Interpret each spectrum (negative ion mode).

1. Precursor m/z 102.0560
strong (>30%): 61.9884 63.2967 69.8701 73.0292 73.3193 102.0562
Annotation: Composition C4H8NO2-; not identified further. Some main peaks are unassigned, so the spectrum may be mixed. Elutes at 1361 s. Collision energy 40.

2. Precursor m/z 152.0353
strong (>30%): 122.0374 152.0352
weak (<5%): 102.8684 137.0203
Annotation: Ion C7H6NO3-, likely [M-H]- of C7H7NO3; structure open. Elutes at 1358 s. Collision energy 40.

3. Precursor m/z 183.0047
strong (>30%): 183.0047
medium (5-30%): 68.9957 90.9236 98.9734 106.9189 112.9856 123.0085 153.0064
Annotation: Ion C6H3N2O5-, likely [M-H]- of C6H4N2O5; structure open. The spectrum may be mixed. Elutes at 1358 s. Collision energy 40.

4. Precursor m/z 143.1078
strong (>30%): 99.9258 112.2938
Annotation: Composition C8H15O2-; not identified further. This scan alone may not settle the call. Some main peaks are unassigned, so the spectrum may be mixed. Elutes at 1360 s. Collision energy 40.

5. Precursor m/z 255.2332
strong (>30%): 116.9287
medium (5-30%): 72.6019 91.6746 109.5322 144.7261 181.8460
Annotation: Tentative composition C16H31O2-. This scan alone may not settle the call. Some main peaks are unassigned, so the spectrum may be mixed. Elutes at 1359 s. Collision energy 40.

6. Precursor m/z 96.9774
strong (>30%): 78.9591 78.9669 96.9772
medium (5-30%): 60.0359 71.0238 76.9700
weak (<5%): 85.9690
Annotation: Likely inorganic or metal-containing ion. The spectrum may be mixed. Elutes at 1360 s. Collision energy 40.

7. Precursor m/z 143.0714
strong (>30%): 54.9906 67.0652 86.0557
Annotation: Composition C7H11O3-; not identified further. The spectrum may be mixed. Elutes at 1358 s. Collision energy 40.

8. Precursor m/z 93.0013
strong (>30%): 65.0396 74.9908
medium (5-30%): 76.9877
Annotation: Tentative composition C2H5O2S-. Another ion of the same compound would help confirm this. The spectrum may be mixed. Elutes at 1358 s. Collision energy 40.

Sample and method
Acquired on: Thermo Q Exactive HF-X Orbitrap
Run type: pooled QC
Method: negative ion data-dependent MS/MS
This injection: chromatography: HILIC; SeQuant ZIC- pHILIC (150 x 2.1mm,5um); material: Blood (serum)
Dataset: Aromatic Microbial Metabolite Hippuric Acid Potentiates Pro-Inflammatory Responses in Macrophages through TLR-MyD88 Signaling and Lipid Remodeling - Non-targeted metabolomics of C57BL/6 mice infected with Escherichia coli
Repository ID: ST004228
